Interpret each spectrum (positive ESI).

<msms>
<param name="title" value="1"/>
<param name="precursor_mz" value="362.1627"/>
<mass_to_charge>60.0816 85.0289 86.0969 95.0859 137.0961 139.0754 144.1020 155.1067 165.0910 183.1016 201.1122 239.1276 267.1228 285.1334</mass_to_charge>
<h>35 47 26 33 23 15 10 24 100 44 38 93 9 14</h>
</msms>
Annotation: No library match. Tentative formulas, best first: C16H28NO6S+, score 0.73. If C16H28NO6S+: fragment formulas: 285.1334 C14H21O6+, 267.1228 C14H19O5+, 239.1276 C13H19O4+, 201.1122 C10H17O4+, 183.1016 C10H15O3+, 165.0910 C10H13O2+, 155.1067 C9H15O2+, 144.1020 C7H14NO2+, 139.0754 C8H11O2+, 137.0961 C9H13O+, 95.0859 C7H11+, 86.0969 C5H12N+, 85.0289 C4H5O2+, 60.0816 C3H10N+. Eluted at 8.6 min.

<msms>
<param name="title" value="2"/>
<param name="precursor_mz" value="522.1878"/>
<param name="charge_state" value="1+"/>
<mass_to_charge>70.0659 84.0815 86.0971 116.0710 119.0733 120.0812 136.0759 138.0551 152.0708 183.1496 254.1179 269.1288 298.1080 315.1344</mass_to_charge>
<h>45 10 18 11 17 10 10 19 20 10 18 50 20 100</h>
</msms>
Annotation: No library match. Tentative formulas, best first: C27H28N3O8+, score 0.16. Low-mass fragments fit 120.0812 C8H10N+, 116.0710 C5H10NO2+, 86.0971 C5H12N+, 84.0815 C5H10N+, 70.0659 C4H8N+. Eluted at 8.8 min.

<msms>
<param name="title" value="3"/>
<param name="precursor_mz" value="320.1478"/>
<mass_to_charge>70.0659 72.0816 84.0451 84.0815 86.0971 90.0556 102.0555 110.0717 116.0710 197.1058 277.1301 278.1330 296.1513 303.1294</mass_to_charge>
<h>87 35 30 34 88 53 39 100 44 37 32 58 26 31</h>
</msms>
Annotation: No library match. No confident formula. Low-mass fragments fit 116.0710 C5H10NO2+, 110.0717 C5H8N3+, 102.0555 C4H8NO2+, 90.0556 C3H8NO2+, 86.0971 C5H12N+, 84.0815 C5H10N+, 84.0451 C4H6NO+, 72.0816 C4H10N+, 70.0659 C4H8N+. Eluted at 8.5 min.

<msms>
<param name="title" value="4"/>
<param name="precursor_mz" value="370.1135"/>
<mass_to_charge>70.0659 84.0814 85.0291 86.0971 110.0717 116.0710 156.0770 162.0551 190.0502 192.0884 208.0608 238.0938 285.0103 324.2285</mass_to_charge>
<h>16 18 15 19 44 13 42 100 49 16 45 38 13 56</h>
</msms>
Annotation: Tentative composition C16H20NO9+. Confidence 0.83. Eluted at 9.0 min.
Peak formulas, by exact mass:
238.0938: C8H16NO7+ (C8H4O2 lost)
208.0608: C10H10NO4+ (C6H10O5 lost)
192.0884: C7H14NO5+ (C9H6O4 lost)
190.0502: C10H8NO3+ (C6H12O6 lost)
162.0551: C9H8NO2+
116.0710: C5H10NO2+
86.0971: C5H12N+
85.0291: C4H5O2+
84.0814: C5H10N+
70.0659: C4H8N+

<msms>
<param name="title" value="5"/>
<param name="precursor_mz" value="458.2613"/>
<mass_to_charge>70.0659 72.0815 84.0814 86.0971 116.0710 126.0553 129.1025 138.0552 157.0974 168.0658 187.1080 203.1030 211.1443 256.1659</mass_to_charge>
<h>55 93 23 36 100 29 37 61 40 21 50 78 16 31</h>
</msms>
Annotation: Ion C20H36N5O7+, likely [M+H]+ of C20H35N5O7; structure open. Confidence 0.73. Eluted at 8.1 min.
Peak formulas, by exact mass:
256.1659: C12H22N3O3+
211.1443: C11H19N2O2+
203.1030: C8H15N2O4+
187.1080: C8H15N2O3+
168.0658: C8H10NO3+
157.0974: C7H13N2O2+
138.0552: C7H8NO2+
129.1025: C6H13N2O+
126.0553: C6H8NO2+
116.0710: C5H10NO2+
86.0971: C5H12N+
84.0814: C5H10N+
72.0815: C4H10N+
70.0659: C4H8N+

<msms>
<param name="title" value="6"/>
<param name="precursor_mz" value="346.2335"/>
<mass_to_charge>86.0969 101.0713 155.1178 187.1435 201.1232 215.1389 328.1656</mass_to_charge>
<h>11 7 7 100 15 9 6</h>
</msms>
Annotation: Ion C16H32N3O5+, likely [M+H]+ of C16H31N3O5; structure open. Eluted at 9.0 min.

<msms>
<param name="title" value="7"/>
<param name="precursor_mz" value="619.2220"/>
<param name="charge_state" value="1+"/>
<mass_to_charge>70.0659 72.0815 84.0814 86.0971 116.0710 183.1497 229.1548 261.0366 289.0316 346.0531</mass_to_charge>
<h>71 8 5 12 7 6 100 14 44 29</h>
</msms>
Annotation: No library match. No confident formula. Low-mass fragments fit 116.0710 C5H10NO2+, 86.0971 C5H12N+, 72.0815 C4H10N+, 70.0659 C4H8N+. Eluted at 8.8 min.

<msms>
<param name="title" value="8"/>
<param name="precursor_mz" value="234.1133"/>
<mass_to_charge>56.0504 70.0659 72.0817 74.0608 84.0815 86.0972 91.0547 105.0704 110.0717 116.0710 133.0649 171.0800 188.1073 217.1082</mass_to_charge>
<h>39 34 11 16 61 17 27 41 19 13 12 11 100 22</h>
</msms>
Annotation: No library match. Tentative formulas, best first: C13H16NO3+, score 0.88. Top candidate: [M+H]+ of C13H15NO3. If C13H16NO3+: assigned ions: 188.1073 C12H14NO+, 133.0649 C9H9O+, 116.0710 C5H10NO2+, 105.0704 C8H9+, 91.0547 C7H7+, 86.0972 C5H12N+, 84.0815 C5H10N+, 74.0608 C3H8NO+, 72.0817 C4H10N+, 70.0659 C4H8N+, 56.0504 C3H6N+. Mass differences fit CH2O2 to 188.1073, C5H7NO3 to 105.0704. Eluted at 8.5 min.

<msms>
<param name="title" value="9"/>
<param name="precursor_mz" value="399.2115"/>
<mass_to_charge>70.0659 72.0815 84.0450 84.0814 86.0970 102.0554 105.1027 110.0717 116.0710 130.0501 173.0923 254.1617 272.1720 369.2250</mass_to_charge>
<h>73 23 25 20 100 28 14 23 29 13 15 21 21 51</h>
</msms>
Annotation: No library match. No confident formula. Low-mass fragments fit 173.0923 C7H13N2O3+, 130.0501 C5H8NO3+, 116.0710 C5H10NO2+, 110.0717 C5H8N3+, 105.1027 C4H13N2O+, 102.0554 C4H8NO2+, 86.0970 C5H12N+, 84.0814 C5H10N+, 84.0450 C4H6NO+, 72.0815 C4H10N+, 70.0659 C4H8N+. Eluted at 8.4 min.

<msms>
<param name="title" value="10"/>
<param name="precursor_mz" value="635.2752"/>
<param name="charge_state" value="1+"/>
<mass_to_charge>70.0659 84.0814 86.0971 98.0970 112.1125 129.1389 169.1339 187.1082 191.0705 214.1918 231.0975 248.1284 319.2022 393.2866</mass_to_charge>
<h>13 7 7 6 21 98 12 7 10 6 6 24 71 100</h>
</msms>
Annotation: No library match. No confident formula. Low-mass fragments fit 129.1389 C7H17N2+, 112.1125 C7H14N+, 98.0970 C6H12N+, 86.0971 C5H12N+, 84.0814 C5H10N+, 70.0659 C4H8N+. Eluted at 9.0 min.

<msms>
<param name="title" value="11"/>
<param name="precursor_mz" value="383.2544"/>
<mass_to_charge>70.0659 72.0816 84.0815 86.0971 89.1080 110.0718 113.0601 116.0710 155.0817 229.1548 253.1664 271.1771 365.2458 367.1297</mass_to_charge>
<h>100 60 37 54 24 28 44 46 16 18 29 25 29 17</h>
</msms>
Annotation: Ion C20H35N2O5+, likely [M+H]+ of C20H34N2O5; structure open. Confidence 0.87. Eluted at 8.7 min.
Peak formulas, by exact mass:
365.2458: C20H33N2O4+ (H2O lost)
229.1548: C11H21N2O3+ (C9H14O2 lost)
155.0817: C7H11N2O2+
116.0710: C5H10NO2+
113.0601: C6H9O2+
89.1080: C4H13N2+
86.0971: C5H12N+
84.0815: C5H10N+
72.0816: C4H10N+
70.0659: C4H8N+

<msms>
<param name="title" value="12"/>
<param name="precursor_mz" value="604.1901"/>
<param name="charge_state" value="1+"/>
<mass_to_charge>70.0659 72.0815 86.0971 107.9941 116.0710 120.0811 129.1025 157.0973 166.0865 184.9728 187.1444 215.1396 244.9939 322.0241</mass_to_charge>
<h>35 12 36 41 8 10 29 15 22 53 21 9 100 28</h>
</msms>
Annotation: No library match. No confident formula. Low-mass fragments fit 120.0811 C8H10N+, 116.0710 C5H10NO2+, 86.0971 C5H12N+, 72.0815 C4H10N+, 70.0659 C4H8N+. Eluted at 9.1 min.

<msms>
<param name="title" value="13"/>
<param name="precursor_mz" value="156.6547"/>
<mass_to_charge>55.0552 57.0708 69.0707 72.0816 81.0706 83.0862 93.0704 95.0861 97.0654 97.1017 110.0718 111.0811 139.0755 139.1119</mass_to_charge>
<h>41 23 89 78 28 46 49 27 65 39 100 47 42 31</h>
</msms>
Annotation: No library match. No confident formula. Eluted at 7.9 min.

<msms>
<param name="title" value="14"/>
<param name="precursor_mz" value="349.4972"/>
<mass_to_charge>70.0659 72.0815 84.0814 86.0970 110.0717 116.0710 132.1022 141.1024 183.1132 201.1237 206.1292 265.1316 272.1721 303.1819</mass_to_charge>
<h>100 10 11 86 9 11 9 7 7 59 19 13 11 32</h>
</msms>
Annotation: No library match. No confident formula. Low-mass fragments fit 116.0710 C5H10NO2+, 110.0717 C5H8N3+, 86.0970 C5H12N+, 84.0814 C5H10N+, 72.0815 C4H10N+, 70.0659 C4H8N+. Eluted at 8.6 min.

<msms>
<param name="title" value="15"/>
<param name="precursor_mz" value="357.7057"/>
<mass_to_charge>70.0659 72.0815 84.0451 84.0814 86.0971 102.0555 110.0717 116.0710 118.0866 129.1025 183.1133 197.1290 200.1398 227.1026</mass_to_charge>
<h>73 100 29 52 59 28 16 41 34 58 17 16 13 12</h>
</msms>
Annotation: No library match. No confident formula. Low-mass fragments fit 118.0866 C5H12NO2+, 116.0710 C5H10NO2+, 110.0717 C5H8N3+, 102.0555 C4H8NO2+, 86.0971 C5H12N+, 84.0814 C5H10N+, 84.0451 C4H6NO+, 72.0815 C4H10N+, 70.0659 C4H8N+. Eluted at 8.3 min.

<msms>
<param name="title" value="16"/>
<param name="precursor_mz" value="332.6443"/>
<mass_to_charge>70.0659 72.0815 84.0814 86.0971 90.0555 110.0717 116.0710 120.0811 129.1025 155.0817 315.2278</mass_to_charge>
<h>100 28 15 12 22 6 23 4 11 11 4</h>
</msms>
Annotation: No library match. No confident formula. Low-mass fragments fit 116.0710 C5H10NO2+, 110.0717 C5H8N3+, 90.0555 C3H8NO2+, 86.0971 C5H12N+, 84.0814 C5H10N+, 72.0815 C4H10N+, 70.0659 C4H8N+. Eluted at 8.3 min.

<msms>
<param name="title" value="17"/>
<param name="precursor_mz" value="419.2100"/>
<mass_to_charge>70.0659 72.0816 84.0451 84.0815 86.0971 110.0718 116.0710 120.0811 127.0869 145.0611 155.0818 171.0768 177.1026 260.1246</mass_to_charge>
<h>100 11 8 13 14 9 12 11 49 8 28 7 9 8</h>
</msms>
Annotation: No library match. No confident formula. Low-mass fragments fit 171.0768 C7H11N2O3+, 145.0611 C5H9N2O3+, 127.0869 C6H11N2O+, 120.0811 C8H10N+, 116.0710 C5H10NO2+, 110.0718 C5H8N3+, 86.0971 C5H12N+, 84.0815 C5H10N+, 84.0451 C4H6NO+, 72.0816 C4H10N+, 70.0659 C4H8N+. Eluted at 8.0 min.

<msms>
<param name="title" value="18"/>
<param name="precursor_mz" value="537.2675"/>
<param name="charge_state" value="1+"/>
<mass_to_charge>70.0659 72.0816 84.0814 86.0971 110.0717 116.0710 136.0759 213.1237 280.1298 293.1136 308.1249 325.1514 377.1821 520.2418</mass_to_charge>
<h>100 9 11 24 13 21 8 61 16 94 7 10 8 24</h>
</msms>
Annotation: Tentative composition C24H37N6O8+. Another ion of the same compound would help confirm this. Confidence 0.68. Eluted at 8.2 min.
Peak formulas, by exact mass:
520.2418: C24H34N5O8+ (NH3 lost)
377.1821: C18H25N4O5+ (C6H12N2O3 lost)
325.1514: C14H21N4O5+
308.1249: C14H18N3O5+
293.1136: C14H17N2O5+
280.1298: C13H18N3O4+
213.1237: C10H17N2O3+
136.0759: C8H10NO+
116.0710: C5H10NO2+
110.0717: C5H8N3+
86.0971: C5H12N+
84.0814: C5H10N+
72.0816: C4H10N+
70.0659: C4H8N+

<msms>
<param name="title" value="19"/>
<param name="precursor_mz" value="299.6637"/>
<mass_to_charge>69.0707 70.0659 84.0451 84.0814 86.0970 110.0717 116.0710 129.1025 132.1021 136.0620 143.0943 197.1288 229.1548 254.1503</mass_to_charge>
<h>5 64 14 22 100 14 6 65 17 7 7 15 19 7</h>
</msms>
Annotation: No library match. No confident formula. Low-mass fragments fit 86.0970 C5H12N+, 84.0814 C5H10N+, 84.0451 C4H6NO+, 70.0659 C4H8N+, 69.0707 C5H9+. Eluted at 8.5 min.

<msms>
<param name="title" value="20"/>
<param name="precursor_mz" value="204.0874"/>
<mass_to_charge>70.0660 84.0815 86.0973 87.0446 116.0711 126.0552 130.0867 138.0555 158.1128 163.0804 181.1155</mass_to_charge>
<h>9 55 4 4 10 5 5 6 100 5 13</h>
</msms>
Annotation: Tentative composition C8H14NO5+. This scan alone may not settle the call. Much of the strong signal is not assigned to this ion. Eluted at 8.0 min.

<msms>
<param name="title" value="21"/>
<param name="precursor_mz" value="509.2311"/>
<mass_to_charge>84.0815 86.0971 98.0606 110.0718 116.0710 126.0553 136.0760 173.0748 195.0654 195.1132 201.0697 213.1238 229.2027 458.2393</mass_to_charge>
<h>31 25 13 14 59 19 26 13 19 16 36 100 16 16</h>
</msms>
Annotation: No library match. No confident formula. Low-mass fragments fit 126.0553 C6H8NO2+, 116.0710 C5H10NO2+, 110.0718 C5H8N3+, 98.0606 C5H8NO+, 86.0971 C5H12N+, 84.0815 C5H10N+. Eluted at 8.6 min.

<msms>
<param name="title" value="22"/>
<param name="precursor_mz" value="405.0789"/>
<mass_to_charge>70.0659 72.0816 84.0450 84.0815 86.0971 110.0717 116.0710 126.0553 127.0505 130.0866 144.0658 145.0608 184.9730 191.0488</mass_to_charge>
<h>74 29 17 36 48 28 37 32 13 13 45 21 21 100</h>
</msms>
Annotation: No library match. Tentative formulas, best first: C15H13N6O8+, score 0.30. Low-mass fragments fit 145.0608 C5H9N2O3+, 144.0658 C6H10NO3+, 130.0866 C6H12NO2+, 127.0505 C5H7N2O2+, 126.0553 C6H8NO2+, 116.0710 C5H10NO2+, 110.0717 C5H8N3+, 86.0971 C5H12N+, 84.0815 C5H10N+, 84.0450 C4H6NO+, 72.0816 C4H10N+, 70.0659 C4H8N+. Eluted at 8.4 min.

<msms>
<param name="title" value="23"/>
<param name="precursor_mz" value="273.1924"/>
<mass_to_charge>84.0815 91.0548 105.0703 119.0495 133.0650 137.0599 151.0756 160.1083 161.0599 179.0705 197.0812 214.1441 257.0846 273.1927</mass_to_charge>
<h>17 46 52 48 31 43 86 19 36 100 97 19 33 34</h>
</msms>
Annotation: Ion C12H25N4O3+, likely [M+H]+ of C12H24N4O3; structure open. Likely class: Carboxylic acids and derivatives. This scan alone may not settle the call. Confidence 0.91. Eluted at 8.7 min.
Candidates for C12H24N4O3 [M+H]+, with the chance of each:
CCC(C)C(NC(=O)CCCCNC(=N)N)C(=O)O (in silico) (0.16)
CC(C)CC(NC(=O)CCCCNC(=N)N)C(=O)O (in silico) (0.04)
not listed (0.80)
Peak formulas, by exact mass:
273.1927: precursor
214.1441: C11H20NO3+ (CH5N3 lost)
160.1083: C6H14N3O2+ (C6H11NO lost)
151.0756: C9H11O2+ (C3H14N4O lost)
137.0599: C8H9O2+ (C4H16N4O lost)
133.0650: C9H9O+ (C3H16N4O2 lost)
119.0495: C8H7O+ (C4H18N4O2 lost)
105.0703: C8H9+ (C4H16N4O3 lost)
91.0548: C7H7+ (C5H18N4O3 lost)
84.0815: C5H10N+ (C7H15N3O3 lost)

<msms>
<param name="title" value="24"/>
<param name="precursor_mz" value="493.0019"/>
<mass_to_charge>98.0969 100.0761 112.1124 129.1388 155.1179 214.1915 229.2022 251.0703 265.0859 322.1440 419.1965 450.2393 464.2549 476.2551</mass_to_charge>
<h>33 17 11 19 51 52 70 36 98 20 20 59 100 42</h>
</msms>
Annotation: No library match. No confident formula. Low-mass fragments fit 129.1388 C7H17N2+, 112.1124 C7H14N+, 100.0761 C5H10NO+, 98.0969 C6H12N+. Eluted at 9.1 min.

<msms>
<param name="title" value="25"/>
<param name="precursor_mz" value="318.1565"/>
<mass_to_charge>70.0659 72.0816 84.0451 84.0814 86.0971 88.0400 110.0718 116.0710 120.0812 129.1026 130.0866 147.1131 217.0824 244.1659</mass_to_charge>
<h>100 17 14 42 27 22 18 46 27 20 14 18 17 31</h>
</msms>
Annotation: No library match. Tentative formulas, best first: C15H20N5O3+, score 0.48. Low-mass fragments fit 147.1131 C6H15N2O2+, 130.0866 C6H12NO2+, 129.1026 C6H13N2O+, 120.0812 C8H10N+, 116.0710 C5H10NO2+, 110.0718 C5H8N3+, 88.0400 C3H6NO2+, 86.0971 C5H12N+, 84.0814 C5H10N+, 84.0451 C4H6NO+, 72.0816 C4H10N+, 70.0659 C4H8N+. Eluted at 7.9 min.

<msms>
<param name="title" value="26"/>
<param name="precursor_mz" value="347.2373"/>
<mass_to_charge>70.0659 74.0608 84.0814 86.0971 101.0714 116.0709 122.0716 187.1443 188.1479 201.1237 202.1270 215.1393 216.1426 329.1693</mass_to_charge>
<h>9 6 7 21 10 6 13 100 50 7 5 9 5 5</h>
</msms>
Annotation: Ion C16H32N3O5+, likely [M+H]+ of C16H31N3O5; structure open. The selected precursor is its M+1 isotope peak. Confidence 0.92. Eluted at 9.0 min.

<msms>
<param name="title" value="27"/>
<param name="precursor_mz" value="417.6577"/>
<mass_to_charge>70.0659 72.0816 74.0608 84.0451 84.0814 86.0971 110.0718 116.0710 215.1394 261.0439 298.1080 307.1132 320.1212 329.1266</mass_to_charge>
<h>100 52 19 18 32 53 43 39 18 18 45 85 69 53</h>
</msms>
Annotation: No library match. No confident formula. Low-mass fragments fit 116.0710 C5H10NO2+, 110.0718 C5H8N3+, 86.0971 C5H12N+, 84.0814 C5H10N+, 84.0451 C4H6NO+, 74.0608 C3H8NO+, 72.0816 C4H10N+, 70.0659 C4H8N+. Eluted at 8.1 min.

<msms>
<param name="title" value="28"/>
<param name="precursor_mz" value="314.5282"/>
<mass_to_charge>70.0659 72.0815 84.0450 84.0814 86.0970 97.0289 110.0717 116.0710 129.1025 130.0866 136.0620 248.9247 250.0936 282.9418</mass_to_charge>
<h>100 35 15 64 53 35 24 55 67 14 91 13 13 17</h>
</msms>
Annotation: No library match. No confident formula. Low-mass fragments fit 110.0717 C5H8N3+, 97.0289 C5H5O2+, 86.0970 C5H12N+, 84.0814 C5H10N+, 84.0450 C4H6NO+, 72.0815 C4H10N+, 70.0659 C4H8N+. Eluted at 8.0 min.

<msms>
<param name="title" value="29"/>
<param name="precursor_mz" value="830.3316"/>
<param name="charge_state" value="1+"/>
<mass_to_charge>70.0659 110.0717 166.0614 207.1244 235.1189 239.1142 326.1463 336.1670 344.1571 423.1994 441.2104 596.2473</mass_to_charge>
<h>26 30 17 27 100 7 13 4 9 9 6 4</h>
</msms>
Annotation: Tentative composition C37H52N9O9S2+. Confidence 0.55. Eluted at 8.3 min.
Peak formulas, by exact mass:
166.0614: C7H8N3O2+
110.0717: C5H8N3+
70.0659: C4H8N+

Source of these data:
Organism: Mus musculus
Instrument: Q-Exactive
Study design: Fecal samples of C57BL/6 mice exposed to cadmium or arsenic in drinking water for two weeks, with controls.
Sample: strain: C57BL/6; time: 2 weeks exposure; medium: drinking water; material: feces; method: nanoLC Q-Exactive positive DDA
Data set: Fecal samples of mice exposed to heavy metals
